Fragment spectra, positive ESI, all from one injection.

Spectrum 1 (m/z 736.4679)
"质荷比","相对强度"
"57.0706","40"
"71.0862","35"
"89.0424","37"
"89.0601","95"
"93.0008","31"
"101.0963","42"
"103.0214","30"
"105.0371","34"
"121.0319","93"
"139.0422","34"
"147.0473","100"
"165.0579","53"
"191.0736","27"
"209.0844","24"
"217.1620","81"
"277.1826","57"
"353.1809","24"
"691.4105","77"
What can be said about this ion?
Neutral losses: C2H7N to 691.4105. By mass alone: 101.0963 C6H13O+, 89.0601 C4H9O2+, 71.0862 C5H11+, 57.0706 C4H9+. Commonly read as 89.0601 (polyethylene glycol unit), though other structures fit. RT = 1050 s

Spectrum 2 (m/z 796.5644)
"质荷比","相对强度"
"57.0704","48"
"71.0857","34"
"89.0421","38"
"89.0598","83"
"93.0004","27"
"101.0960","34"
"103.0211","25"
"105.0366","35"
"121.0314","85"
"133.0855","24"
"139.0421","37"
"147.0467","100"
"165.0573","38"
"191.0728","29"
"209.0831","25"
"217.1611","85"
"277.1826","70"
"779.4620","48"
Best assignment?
By mass alone: 101.0960 C6H13O+, 89.0598 C4H9O2+, 71.0857 C5H11+, 57.0704 C4H9+. Commonly read as 89.0598 (polyethylene glycol unit), though other structures fit. RT = 1044 s

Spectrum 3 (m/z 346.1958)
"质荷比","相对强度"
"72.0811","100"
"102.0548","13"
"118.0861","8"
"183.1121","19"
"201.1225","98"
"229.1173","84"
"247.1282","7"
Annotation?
Ion C15H28N3O6+, likely [M+H]+ of C15H27N3O6; structure open. RT = 510 s.
Chance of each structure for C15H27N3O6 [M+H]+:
- Val-Glu-Val, CC(C)C(N)C(=O)NC(CCC(=O)O)C(=O)NC(C(=O)O)C(C)C (28%)
- Glu-Val-Val, CC(C)C(NC(=O)C(NC(=O)C(N)CCC(=O)O)C(C)C)C(=O)O (10%)
- none of these (62%)
Peaks:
- m/z 247.1282 C10H19N2O5+ loss of C5H9NO
- m/z 229.1173 C10H17N2O4+ loss of C5H11NO2
- m/z 201.1225 C9H17N2O3+ loss of C6H11NO3
- m/z 183.1121 C9H15N2O2+ loss of C6H13NO4
- m/z 118.0861 C5H12NO2+
- m/z 102.0548 C4H8NO2+
- m/z 72.0811 C4H10N+

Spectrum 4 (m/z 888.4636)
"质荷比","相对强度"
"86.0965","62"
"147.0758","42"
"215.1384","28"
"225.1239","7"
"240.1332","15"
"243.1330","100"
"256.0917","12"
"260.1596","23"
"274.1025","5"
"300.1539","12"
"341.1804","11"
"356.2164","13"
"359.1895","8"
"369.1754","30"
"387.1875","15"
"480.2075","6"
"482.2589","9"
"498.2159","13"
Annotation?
By mass alone: 147.0758 C5H11N2O3+, 86.0965 C5H12N+. Commonly read as 86.0965 (leucine or isoleucine immonium), though other structures fit. RT = 612 s

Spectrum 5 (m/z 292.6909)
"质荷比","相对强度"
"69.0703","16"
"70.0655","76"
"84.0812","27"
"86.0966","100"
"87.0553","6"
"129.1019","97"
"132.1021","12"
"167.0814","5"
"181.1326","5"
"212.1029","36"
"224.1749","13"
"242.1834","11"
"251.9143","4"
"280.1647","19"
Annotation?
By mass alone: 87.0553 C3H7N2O+, 86.0966 C5H12N+, 84.0812 C5H10N+, 70.0655 C4H8N+, 69.0703 C5H9+. Commonly read as 86.0966 (leucine or isoleucine immonium), 84.0812 (lysine or pipecolate immonium), 70.0655 (proline immonium), though other structures fit. RT = 590 s

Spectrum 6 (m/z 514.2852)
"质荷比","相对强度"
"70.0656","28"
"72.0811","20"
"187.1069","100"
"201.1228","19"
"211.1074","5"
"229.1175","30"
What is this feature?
Tentative composition C23H40N5O8+. RT = 528 s.
Peaks:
- m/z 229.1175 C10H17N2O4+
- m/z 211.1074 C10H15N2O3+
- m/z 201.1228 C9H17N2O3+
- m/z 187.1069 C8H15N2O3+
- m/z 72.0811 C4H10N+
- m/z 70.0656 C4H8N+

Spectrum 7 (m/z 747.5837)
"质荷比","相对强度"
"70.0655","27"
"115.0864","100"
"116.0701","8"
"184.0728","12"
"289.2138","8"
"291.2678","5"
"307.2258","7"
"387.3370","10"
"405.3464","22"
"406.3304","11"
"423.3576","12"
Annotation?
Tentative composition C44H79N2O7+. RT = 1237 s.
Peaks:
- m/z 423.3576 C25H47N2O3+
- m/z 406.3304 C25H44NO3+
- m/z 405.3464 C25H45N2O2+
- m/z 387.3370 C25H43N2O+
- m/z 307.2258 C19H31O3+
- m/z 291.2678 C20H35O+
- m/z 184.0728 C9H12O4+•
- m/z 116.0701 C5H10NO2+
- m/z 115.0864 C5H11N2O+
- m/z 70.0655 C4H8N+

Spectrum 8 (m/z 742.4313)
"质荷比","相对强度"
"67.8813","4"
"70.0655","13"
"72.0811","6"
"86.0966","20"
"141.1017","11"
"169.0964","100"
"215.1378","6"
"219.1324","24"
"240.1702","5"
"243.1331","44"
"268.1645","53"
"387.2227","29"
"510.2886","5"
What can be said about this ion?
By mass alone: 86.0966 C5H12N+, 72.0811 C4H10N+, 70.0655 C4H8N+. Commonly read as 86.0966 (leucine or isoleucine immonium), though other structures fit. RT = 649 s

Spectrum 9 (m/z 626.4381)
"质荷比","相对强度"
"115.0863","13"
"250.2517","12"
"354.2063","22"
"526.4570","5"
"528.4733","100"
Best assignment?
Ion C33H65NNaO6S+, likely [M+Na]+ of C33H65NO6S; structure open. Likely class: Fatty Acyls. RT = 1213 s.
Chance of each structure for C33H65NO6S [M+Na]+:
- CC(C)CCCCCCCCCC=CC(O)C(CS(=O)(=O)O)NC(=O)C(O)CCCCCCCCCCCC(C)C (in silico) (18%)
- CCCCCCCCCCCCC=CC(O)C(CS(=O)(=O)O)NC(=O)C(O)CCCCCCCCCCCCCC (4%)
- none of these (78%)
Peaks:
- m/z 528.4733 C33H63NNaO2+ loss of H2O4S
- m/z 354.2063 C17H33NNaO3S+
- m/z 250.2517 C17H32N+

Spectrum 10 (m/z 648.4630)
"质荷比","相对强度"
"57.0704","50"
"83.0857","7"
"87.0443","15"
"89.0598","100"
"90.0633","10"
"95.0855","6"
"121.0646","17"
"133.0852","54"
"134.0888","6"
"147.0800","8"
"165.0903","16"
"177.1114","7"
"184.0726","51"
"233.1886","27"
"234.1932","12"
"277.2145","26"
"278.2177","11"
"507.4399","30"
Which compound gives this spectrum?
By mass alone: 121.0646 C8H9O+, 95.0855 C7H11+, 89.0598 C4H9O2+, 87.0443 C4H7O2+, 83.0857 C6H11+, 57.0704 C4H9+. Commonly read as 89.0598 (polyethylene glycol unit), though other structures fit. RT = 1204 s

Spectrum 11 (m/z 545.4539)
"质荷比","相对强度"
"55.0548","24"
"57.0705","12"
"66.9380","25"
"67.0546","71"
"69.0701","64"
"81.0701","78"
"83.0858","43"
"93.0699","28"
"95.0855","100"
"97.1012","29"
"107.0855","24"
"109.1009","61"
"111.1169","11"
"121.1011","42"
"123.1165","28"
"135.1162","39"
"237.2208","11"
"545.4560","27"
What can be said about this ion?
Tentative composition C35H61O4+. RT = 1235 s.
Peaks:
- m/z 545.4560 C35H61O4+ precursor
- m/z 237.2208 C16H29O+
- m/z 135.1162 C10H15+
- m/z 123.1165 C9H15+
- m/z 121.1011 C9H13+
- m/z 111.1169 C8H15+
- m/z 109.1009 C8H13+
- m/z 107.0855 C8H11+
- m/z 97.1012 C7H13+
- m/z 95.0855 C7H11+
- m/z 93.0699 C7H9+
- m/z 83.0858 C6H11+
- m/z 81.0701 C6H9+
- m/z 69.0701 C5H9+
- m/z 67.0546 C5H7+
- m/z 57.0705 C4H9+
- m/z 55.0548 C4H7+

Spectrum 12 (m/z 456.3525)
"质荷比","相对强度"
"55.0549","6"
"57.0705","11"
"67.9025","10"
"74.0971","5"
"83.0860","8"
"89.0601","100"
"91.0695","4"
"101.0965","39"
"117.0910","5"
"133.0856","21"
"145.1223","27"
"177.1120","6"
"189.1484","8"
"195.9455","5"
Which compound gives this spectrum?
[M+NH4]+ of C22H46O8; best candidate, uncertain: CCCCOCCOCCOCCOCCOCCOCCOCCOCCCC. Likely class: Organooxygen compounds. RT = 1049 s.
Chance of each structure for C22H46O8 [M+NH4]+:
- CCCCOCCOCCOCCOCCOCCOCCOCCOCCCC (64%)
- none of these (36%)
Peaks:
- m/z 189.1484 C10H21O3+
- m/z 177.1120 C8H17O4+
- m/z 145.1223 C8H17O2+
- m/z 133.0856 C6H13O3+
- m/z 117.0910 C6H13O2+
- m/z 101.0965 C6H13O+
- m/z 89.0601 C4H9O2+
- m/z 83.0860 C6H11+
- m/z 57.0705 C4H9+
- m/z 55.0549 C4H7+

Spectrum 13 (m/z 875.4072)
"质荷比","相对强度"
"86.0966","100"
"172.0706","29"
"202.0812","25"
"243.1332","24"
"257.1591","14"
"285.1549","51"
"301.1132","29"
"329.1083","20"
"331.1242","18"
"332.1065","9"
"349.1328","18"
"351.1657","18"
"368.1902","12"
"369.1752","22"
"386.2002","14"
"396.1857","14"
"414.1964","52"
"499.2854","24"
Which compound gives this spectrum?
By mass alone: 172.0706 C6H10N3O3+, 86.0966 C5H12N+. Commonly read as 86.0966 (leucine or isoleucine immonium), though other structures fit. RT = 519 s

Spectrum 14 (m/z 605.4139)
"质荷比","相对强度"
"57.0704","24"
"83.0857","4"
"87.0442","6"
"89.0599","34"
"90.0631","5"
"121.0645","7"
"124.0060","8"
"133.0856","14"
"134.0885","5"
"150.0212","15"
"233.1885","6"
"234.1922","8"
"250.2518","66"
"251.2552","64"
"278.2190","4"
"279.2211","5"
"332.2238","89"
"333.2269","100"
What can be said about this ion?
Tentative formulas, best first: C34H57N2O7+ 0.17. By mass alone: 133.0856 C6H13O3+, 121.0645 C8H9O+, 89.0599 C4H9O2+, 87.0442 C4H7O2+, 57.0704 C4H9+. Commonly read as 89.0599 (polyethylene glycol unit), though other structures fit. RT = 1208 s

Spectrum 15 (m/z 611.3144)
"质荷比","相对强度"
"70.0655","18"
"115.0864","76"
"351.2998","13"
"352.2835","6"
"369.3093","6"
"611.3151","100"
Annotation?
Tentative formulas, best first: C30H47N2O11+ 0.15. By mass alone: 115.0864 C5H11N2O+, 70.0655 C4H8N+. Commonly read as 70.0655 (proline immonium), though other structures fit. RT = 1222 s

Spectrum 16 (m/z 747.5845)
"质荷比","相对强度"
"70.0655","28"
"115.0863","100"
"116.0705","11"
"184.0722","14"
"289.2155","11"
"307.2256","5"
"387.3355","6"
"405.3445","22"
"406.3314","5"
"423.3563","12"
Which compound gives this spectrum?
Tentative composition C44H79N2O7+. RT = 1198 s.
Peaks:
- m/z 423.3563 C25H47N2O3+
- m/z 406.3314 C25H44NO3+
- m/z 387.3355 C25H43N2O+
- m/z 307.2256 C19H31O3+
- m/z 289.2155 C19H29O2+
- m/z 184.0722 C9H12O4+•
- m/z 116.0705 C5H10NO2+
- m/z 115.0863 C5H11N2O+
- m/z 70.0655 C4H8N+

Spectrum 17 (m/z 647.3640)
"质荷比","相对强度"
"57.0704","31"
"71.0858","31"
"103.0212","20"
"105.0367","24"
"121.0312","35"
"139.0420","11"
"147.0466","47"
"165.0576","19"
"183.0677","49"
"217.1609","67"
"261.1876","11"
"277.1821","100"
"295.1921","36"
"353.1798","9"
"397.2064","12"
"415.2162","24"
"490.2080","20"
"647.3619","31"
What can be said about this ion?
By mass alone: 71.0858 C5H11+, 57.0704 C4H9+. RT = 1165 s

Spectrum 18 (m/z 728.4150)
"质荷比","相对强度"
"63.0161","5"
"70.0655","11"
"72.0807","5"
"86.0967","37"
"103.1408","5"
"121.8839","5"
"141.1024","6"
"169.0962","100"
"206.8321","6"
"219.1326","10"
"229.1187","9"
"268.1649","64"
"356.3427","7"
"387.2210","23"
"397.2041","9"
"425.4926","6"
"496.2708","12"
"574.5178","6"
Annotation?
By mass alone: 141.1024 C7H13N2O+, 86.0967 C5H12N+, 72.0807 C4H10N+, 70.0655 C4H8N+. Commonly read as 86.0967 (leucine or isoleucine immonium), though other structures fit. RT = 645 s

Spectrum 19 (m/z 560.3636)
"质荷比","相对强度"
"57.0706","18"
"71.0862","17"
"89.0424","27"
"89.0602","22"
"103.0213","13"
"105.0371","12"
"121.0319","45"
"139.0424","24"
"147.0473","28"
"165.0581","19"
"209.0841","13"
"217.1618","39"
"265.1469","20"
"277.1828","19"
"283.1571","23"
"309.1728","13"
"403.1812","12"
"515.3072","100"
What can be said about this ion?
Neutral losses: C2H7N to 515.3072. By mass alone: 89.0602 C4H9O2+, 71.0862 C5H11+, 57.0706 C4H9+. Commonly read as 89.0602 (polyethylene glycol unit), though other structures fit. RT = 1069 s

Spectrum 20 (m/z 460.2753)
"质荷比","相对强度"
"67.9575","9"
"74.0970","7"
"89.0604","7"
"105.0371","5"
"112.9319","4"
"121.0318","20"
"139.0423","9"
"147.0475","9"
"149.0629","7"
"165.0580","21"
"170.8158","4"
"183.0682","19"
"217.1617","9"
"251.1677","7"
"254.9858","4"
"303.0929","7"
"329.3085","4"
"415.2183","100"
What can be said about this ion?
Neutral losses: C2H7N to 415.2183. By mass alone: 74.0970 C4H12N+. RT = 856 s

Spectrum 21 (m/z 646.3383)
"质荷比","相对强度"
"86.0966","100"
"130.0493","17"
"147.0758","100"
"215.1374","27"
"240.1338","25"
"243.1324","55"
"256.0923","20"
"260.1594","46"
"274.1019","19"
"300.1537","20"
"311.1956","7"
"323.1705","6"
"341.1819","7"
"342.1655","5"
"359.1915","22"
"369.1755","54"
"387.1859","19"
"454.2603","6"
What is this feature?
Tentative composition C27H48N7O11+. RT = 526 s.
Peaks:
- m/z 454.2603 C16H36N7O8+ loss of C11H12O3
- m/z 341.1819 C15H25N4O5+
- m/z 300.1537 C13H22N3O5+
- m/z 274.1019 C10H16N3O6+
- m/z 260.1594 C11H22N3O4+
- m/z 240.1338 C11H18N3O3+
- m/z 147.0758 C5H11N2O3+
- m/z 130.0493 C5H8NO3+
- m/z 86.0966 C5H12N+

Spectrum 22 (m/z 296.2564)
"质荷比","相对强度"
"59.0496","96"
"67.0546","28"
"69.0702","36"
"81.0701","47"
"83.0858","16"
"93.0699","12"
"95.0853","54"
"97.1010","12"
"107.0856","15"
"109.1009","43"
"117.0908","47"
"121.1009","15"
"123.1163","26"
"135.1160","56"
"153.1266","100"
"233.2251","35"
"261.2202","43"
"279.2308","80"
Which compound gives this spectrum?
The ion is C18H34NO2+. A better scan would help confirm this. RT = 1205 s.
Peaks:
- m/z 279.2308 C18H31O2+ loss of NH3
- m/z 261.2202 C18H29O+ loss of H2O + NH3
- m/z 233.2251 C17H29+ loss of CH5NO2
- m/z 153.1266 C10H17O+ loss of C8H17NO
- m/z 135.1160 C10H15+ loss of C8H19NO2
- m/z 123.1163 C9H15+ loss of C9H19NO2
- m/z 121.1009 C9H13+ loss of C9H21NO2
- m/z 117.0908 C6H13O2+ loss of C12H21N
- m/z 109.1009 C8H13+ loss of C10H21NO2
- m/z 107.0856 C8H11+ loss of C10H23NO2
- m/z 97.1010 C7H13+ loss of C11H21NO2
- m/z 95.0853 C7H11+
- m/z 93.0699 C7H9+
- m/z 83.0858 C6H11+
- m/z 81.0701 C6H9+
- m/z 69.0702 C5H9+
- m/z 67.0546 C5H7+
- m/z 59.0496 C3H7O+

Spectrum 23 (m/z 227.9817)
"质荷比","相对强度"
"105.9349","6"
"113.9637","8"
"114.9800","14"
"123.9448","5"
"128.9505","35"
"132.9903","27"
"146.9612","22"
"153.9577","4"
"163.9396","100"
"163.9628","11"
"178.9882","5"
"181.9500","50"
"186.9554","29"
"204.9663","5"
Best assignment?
Likely inorganic or metal-containing ion. RT = 1142 s

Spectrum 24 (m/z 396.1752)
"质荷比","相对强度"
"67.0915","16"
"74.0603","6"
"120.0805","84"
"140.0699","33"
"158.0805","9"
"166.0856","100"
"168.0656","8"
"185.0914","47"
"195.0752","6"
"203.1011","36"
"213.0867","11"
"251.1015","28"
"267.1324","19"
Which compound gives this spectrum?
Likely Glu-Thr-Phe, CC(O)C(NC(=O)C(N)CCC(=O)O)C(=O)NC(Cc1ccccc1)C(=O)O or a close isomer (C18H25N3O7, [M+H]+). Likely class: Polypeptides. RT = 537 s.
Chance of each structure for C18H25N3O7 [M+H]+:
- Glu-Thr-Phe, CC(O)C(NC(=O)C(N)CCC(=O)O)C(=O)NC(Cc1ccccc1)C(=O)O (73%)
- none of these (27%)
Peaks:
- m/z 267.1324 C13H19N2O4+ loss of C5H7NO3
- m/z 251.1015 C12H15N2O4+ loss of C6H11NO3
- m/z 213.0867 C9H13N2O4+ loss of C9H13NO3
- m/z 203.1011 C8H15N2O4+ loss of C10H11NO3
- m/z 195.0752 C9H11N2O3+
- m/z 185.0914 C8H13N2O3+
- m/z 168.0656 C8H10NO3+
- m/z 166.0856 C9H12NO2+
- m/z 158.0805 C7H12NO3+
- m/z 140.0699 C7H10NO2+
- m/z 120.0805 C8H10N+
- m/z 74.0603 C3H8NO+

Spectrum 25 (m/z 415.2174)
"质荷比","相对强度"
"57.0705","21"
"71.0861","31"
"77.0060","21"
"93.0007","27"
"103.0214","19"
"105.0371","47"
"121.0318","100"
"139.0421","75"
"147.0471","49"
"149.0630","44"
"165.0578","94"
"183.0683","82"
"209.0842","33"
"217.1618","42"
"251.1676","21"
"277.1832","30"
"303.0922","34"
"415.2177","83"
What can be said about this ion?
By mass alone: 71.0861 C5H11+, 57.0705 C4H9+. RT = 856 s

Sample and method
Species: Olleya marilimosa
Acquired on: Q Exactive Plus
Preparation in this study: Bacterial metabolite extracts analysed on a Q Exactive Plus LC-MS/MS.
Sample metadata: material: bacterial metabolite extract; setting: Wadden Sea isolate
Title: microbeMASST submission MPI Bremen
Tags: Bacteria, Metabolite extract
